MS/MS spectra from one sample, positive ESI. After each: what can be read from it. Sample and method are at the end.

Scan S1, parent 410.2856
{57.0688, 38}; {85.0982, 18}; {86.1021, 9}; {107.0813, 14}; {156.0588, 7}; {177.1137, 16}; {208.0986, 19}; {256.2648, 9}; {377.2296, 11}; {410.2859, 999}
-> Best ion formula, uncertain: C21H41NNaO5+. This ion alone may not settle the call. RT 2.3 min.

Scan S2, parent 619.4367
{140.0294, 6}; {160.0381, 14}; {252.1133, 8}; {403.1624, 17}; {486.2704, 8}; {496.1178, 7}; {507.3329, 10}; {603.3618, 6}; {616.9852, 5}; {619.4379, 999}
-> Best ion formula, uncertain: C31H64NaO10+. This ion alone may not settle the call. RT 2.7 min.

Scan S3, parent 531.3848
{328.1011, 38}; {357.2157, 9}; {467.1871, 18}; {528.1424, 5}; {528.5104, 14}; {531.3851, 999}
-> The ion is C27H56NaO8+. This ion alone may not settle the call. RT 2.7 min.

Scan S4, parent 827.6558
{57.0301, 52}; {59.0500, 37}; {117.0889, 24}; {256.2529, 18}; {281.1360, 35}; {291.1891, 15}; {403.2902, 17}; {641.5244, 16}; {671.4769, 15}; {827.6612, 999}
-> Low-mass fragments fit 59.0500 C3H7O+. RT 3.7 min.

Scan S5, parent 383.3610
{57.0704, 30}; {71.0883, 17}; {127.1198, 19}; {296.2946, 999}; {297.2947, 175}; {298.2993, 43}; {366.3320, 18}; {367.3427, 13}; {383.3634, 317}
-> [M+H]+ of C23H46N2O2; probably N-(3-morpholin-4-ylpropyl)hexadecanamide, CCCCCCCCCCCCCCCC(=O)NCCCN1CCOCC1 or a near isomer. RT 2.6 min.
Structure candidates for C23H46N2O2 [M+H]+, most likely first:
  N-(3-morpholin-4-ylpropyl)hexadecanamide, CCCCCCCCCCCCCCCC(=O)NCCCN1CCOCC1 0.76
  not listed 0.24

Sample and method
Organism or sample type: Antarctic bacteria
Mass spectrometer: Agilent QTOF
Study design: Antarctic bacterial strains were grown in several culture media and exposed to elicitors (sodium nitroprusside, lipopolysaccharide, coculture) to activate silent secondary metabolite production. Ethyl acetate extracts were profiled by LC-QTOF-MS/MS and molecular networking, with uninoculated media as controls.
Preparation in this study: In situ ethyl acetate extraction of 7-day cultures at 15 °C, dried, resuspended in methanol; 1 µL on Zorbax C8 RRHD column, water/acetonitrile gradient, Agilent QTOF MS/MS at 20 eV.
Medium: IMA
Treatment: untreated control
Dataset: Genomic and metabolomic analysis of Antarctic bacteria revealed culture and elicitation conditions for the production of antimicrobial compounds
